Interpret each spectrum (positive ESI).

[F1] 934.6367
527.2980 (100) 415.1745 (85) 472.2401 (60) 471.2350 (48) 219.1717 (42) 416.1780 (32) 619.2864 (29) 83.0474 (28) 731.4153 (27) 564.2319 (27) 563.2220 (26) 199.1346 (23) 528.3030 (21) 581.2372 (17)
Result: Best ion formula, uncertain: C56H88NO10+. This scan alone may not settle the call. It comes off at 17.0 min.

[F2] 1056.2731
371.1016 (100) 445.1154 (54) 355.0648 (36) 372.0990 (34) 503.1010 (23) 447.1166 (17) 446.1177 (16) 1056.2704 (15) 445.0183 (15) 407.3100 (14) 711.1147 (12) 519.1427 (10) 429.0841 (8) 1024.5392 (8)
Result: Likely siloxane background ion. This scan alone may not settle the call. It comes off at 16.8 min.

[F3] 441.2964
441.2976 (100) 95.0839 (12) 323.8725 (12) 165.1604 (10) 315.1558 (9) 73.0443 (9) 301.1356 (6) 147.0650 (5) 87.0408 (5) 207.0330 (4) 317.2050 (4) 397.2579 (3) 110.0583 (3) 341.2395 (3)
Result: Best ion formula, uncertain: C26H42NaO4+. It comes off at 16.9 min.

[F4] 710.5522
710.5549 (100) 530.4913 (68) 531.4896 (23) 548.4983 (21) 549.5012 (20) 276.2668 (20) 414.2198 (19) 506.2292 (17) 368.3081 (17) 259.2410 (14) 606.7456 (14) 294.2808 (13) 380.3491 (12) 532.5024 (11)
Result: Neutral losses: C6H10O5 to 548.4983, C6H12O6 to 530.4913. A weak lead: HexCer 35:3;O2, C41H75NO8, [M+H]+. This scan alone may not settle the call. It comes off at 16.8 min.

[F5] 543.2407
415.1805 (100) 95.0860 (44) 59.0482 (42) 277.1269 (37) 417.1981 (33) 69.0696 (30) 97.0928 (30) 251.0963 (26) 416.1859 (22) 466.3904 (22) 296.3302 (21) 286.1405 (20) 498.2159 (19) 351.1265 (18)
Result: By mass alone: 95.0860 C7H11+, 69.0696 C5H9+, 59.0482 C3H7O+. It comes off at 16.9 min.

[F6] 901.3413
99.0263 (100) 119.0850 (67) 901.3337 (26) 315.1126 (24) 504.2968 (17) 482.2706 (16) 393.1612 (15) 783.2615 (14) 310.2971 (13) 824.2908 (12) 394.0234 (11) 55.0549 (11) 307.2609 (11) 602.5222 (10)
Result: By mass alone: 119.0850 C9H11+, 55.0549 C4H7+. It comes off at 17.0 min.

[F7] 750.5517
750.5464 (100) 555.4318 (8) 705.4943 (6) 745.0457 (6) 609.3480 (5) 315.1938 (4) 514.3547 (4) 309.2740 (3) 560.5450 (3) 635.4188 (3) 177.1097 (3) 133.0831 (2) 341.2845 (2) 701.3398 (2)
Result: Neutral losses: C2H7N to 705.4943. Best ion formula, uncertain: C41H77NNaO9+. This scan alone may not settle the call. It comes off at 16.8 min.

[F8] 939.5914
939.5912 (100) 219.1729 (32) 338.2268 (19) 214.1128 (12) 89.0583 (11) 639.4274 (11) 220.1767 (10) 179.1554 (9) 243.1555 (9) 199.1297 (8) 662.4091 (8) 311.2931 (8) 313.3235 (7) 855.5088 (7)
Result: Unknown. It comes off at 17.0 min.

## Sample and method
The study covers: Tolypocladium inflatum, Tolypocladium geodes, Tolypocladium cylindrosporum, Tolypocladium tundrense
Mass spectrometer: 6545 Q-TOF LC/MS
Preparation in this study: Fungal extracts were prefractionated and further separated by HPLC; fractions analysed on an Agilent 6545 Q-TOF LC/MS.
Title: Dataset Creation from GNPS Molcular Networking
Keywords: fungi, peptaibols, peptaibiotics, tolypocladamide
